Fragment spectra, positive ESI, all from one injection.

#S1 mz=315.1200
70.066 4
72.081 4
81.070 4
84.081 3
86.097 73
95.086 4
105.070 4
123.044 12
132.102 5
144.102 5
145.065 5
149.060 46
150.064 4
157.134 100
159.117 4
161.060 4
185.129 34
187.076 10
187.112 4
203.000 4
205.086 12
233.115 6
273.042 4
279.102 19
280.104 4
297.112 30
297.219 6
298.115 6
Low-mass fragments fit 86.097 C5H12N+. Possible markers: 86.097 (leucine or isoleucine immonium). Formula candidates: C13H19N2O7+, score 0.20. Retention time: 2.2 min.

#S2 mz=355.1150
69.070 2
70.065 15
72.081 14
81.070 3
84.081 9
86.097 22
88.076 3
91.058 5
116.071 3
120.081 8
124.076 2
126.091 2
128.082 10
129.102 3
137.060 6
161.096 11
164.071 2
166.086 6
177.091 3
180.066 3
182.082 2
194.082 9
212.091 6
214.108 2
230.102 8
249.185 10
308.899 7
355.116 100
Low-mass fragments fit 120.081 C8H10N+, 116.071 C5H10NO2+, 88.076 C4H10NO+, 86.097 C5H12N+, 84.081 C5H10N+, 81.070 C6H9+, 72.081 C4H10N+, 70.065 C4H8N+, 69.070 C5H9+. Possible markers: 120.081 (phenylalanine immonium), 86.097 (leucine or isoleucine immonium), 84.081 (lysine or pipecolate immonium). Retention time: 2.2 min.

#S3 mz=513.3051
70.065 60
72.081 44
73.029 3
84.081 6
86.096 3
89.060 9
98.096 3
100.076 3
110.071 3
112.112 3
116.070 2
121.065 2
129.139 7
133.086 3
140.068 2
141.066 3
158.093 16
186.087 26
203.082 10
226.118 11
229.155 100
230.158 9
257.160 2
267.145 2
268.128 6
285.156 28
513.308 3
Likely formula C23H40N6O7 ([M+H]+, ion C23H41N6O7+). This scan alone may not settle the call. Confidence 0.80. Retention time: 2.2 min.
Structure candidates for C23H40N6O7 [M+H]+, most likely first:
- CCC(C)C(NC(=O)C1CCCN1C(=O)C(NC(=O)C(C)NC(=O)C(N)CC(N)=O)C(C)C)C(=O)O (in silico) 0.07
- CC(C)CC(NC(=O)C1CCCN1C(=O)C(NC(=O)C(C)NC(=O)C(N)CC(N)=O)C(C)C)C(=O)O (in silico) 0.03
- something else 0.90
Peaks:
- 70.065 C4H8N+
- 72.081 C4H10N+
- 84.081 C5H10N+
- 89.060 C4H9O2+
- 129.139 C7H17N2+
- 158.093 C6H12N3O2+
- 186.087 C7H12N3O3+
- 203.082 C11H11N2O2+
- 226.118 C10H16N3O3+
- 229.155 C11H21N2O3+
- 285.156 C12H21N4O4+
- 513.308 precursor

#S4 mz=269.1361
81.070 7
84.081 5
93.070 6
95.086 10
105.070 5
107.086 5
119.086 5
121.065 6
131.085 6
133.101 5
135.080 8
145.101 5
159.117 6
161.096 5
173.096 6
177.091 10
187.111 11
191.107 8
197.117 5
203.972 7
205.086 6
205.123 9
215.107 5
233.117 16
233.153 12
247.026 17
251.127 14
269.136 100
Mass differences fit H2O to 251.127. Low-mass fragments fit 159.117 C12H15+, 145.101 C11H13+, 133.101 C10H13+, 131.085 C10H11+, 119.086 C9H11+, 107.086 C8H11+, 105.070 C8H9+, 95.086 C7H11+, 93.070 C7H9+, 84.081 C5H10N+, 81.070 C6H9+. Possible markers: 84.081 (lysine or pipecolate immonium). Retention time: 2.3 min.

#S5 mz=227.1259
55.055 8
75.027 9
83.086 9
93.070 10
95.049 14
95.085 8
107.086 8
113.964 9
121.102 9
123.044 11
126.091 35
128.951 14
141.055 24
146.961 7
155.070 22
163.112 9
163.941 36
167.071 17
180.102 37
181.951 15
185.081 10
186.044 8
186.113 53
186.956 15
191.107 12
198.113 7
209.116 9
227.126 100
Mass differences fit H2O to 209.116. Low-mass fragments fit 95.085 C7H11+, 93.070 C7H9+, 83.086 C6H11+, 55.055 C4H7+. Retention time: 2.3 min.

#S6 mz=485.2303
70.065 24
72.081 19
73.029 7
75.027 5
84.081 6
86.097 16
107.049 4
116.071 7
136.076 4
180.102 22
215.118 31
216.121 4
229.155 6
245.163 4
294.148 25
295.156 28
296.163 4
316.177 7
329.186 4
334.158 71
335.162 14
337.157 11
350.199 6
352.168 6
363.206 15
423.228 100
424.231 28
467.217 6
Low-mass fragments fit 116.071 C5H10NO2+, 86.097 C5H12N+, 84.081 C5H10N+, 73.029 C3H5O2+, 72.081 C4H10N+, 70.065 C4H8N+. Possible markers: 86.097 (leucine or isoleucine immonium), 70.065 (proline immonium). Formula candidates: C23H37N2O7S+, score 0.24; C26H33N2O7+, score 0.14. Retention time: 2.3 min.

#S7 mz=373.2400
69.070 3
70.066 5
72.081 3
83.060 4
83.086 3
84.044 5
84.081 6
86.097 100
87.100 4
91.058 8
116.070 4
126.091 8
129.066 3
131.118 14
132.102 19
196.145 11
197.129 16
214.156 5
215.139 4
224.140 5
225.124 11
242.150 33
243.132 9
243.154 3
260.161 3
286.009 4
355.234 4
Low-mass fragments fit 86.097 C5H12N+, 84.081 C5H10N+, 84.044 C4H6NO+, 70.066 C4H8N+. Possible markers: 86.097 (leucine or isoleucine immonium). Retention time: 2.3 min.

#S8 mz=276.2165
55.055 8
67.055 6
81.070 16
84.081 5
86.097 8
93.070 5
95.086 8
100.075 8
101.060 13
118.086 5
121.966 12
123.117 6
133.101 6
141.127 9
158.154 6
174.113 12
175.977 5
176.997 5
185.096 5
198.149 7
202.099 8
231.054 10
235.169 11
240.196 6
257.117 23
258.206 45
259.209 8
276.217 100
Ion formula probably C14H30NO4+. Confidence 0.74. Retention time: 2.3 min.
Peaks:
- 55.055 C4H7+
- 67.055 C5H7+
- 81.070 C6H9+
- 84.081 C5H10N+
- 86.097 C5H12N+
- 93.070 C7H9+
- 95.086 C7H11+
- 100.075 C5H10NO+
- 101.060 C5H9O2+
- 118.086 C5H12NO2+
- 123.117 C9H15+
- 133.101 C10H13+
- 141.127 C9H17O+
- 158.154 C9H20NO+
- 174.113 C8H16NO3+
- 198.149 C11H20NO2+ loss of C3H10O2
- 240.196 C14H26NO2+ loss of 2 H2O
- 258.206 C14H28NO3+ loss of H2O
- 276.217 precursor

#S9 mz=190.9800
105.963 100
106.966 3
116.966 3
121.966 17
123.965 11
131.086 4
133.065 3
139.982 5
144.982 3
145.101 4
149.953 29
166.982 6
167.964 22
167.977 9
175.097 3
Likely inorganic or metal-containing ion. Confidence 0.80. Retention time: 2.3 min.

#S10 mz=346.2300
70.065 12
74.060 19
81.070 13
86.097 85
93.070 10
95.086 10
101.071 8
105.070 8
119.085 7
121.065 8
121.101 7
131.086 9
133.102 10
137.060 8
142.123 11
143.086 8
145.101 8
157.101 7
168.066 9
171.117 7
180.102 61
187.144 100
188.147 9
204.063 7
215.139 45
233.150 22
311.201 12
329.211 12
Low-mass fragments fit 171.117 C13H15+, 157.101 C12H13+, 145.101 C11H13+, 143.086 C11H11+, 133.102 C10H13+, 131.086 C10H11+, 119.085 C9H11+, 105.070 C8H9+, 101.071 C4H9N2O+, 95.086 C7H11+, 93.070 C7H9+, 86.097 C5H12N+, 81.070 C6H9+, 74.060 C3H8NO+, 70.065 C4H8N+. Possible markers: 86.097 (leucine or isoleucine immonium). Retention time: 2.3 min.

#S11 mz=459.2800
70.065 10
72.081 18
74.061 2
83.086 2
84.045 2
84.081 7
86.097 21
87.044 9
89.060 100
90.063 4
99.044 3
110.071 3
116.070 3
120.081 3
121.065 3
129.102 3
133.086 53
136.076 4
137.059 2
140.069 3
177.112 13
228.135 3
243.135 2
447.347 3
Low-mass fragments fit 89.060 C4H9O2+, 87.044 C4H7O2+, 86.097 C5H12N+, 84.081 C5H10N+, 72.081 C4H10N+, 70.065 C4H8N+. Possible markers: 89.060 (polyethylene glycol unit), 86.097 (leucine or isoleucine immonium). Retention time: 2.3 min.

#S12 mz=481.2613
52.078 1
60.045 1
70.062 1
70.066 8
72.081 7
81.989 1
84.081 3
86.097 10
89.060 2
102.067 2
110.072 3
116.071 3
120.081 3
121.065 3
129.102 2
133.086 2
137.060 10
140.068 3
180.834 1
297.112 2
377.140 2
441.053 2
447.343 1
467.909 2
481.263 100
Low-mass fragments fit 120.081 C8H10N+, 116.071 C5H10NO2+, 89.060 C4H9O2+, 86.097 C5H12N+, 84.081 C5H10N+, 72.081 C4H10N+, 70.066 C4H8N+, 60.045 C2H6NO+. Possible markers: 120.081 (phenylalanine immonium), 89.060 (polyethylene glycol unit), 86.097 (leucine or isoleucine immonium). Retention time: 2.3 min.

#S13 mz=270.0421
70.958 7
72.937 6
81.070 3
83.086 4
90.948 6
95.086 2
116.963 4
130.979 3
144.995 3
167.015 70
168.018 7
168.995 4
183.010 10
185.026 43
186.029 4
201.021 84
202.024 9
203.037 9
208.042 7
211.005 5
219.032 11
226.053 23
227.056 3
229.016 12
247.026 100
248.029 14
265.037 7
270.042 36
Likely iron adduct ion: FeC10H16NO4+. Confidence 0.84. Retention time: 2.3 min.

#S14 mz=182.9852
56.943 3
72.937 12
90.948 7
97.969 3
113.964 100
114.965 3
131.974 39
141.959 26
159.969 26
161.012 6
Likely inorganic or metal-containing ion. Confidence 0.80. Retention time: 2.3 min.

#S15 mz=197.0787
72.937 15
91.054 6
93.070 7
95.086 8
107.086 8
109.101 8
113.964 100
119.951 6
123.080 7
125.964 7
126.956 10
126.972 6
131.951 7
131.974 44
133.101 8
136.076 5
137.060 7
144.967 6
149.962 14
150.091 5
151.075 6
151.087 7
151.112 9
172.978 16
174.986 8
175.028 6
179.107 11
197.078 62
Ion formula probably C8H14NaO4+. This scan alone may not settle the call. Some main peaks are unassigned, so the spectrum may be mixed. Retention time: 2.3 min.

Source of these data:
Organism: Rattus norvegicus
Instrument: Q Exactive
Run details: material: feces
Study: ONR RatStudy
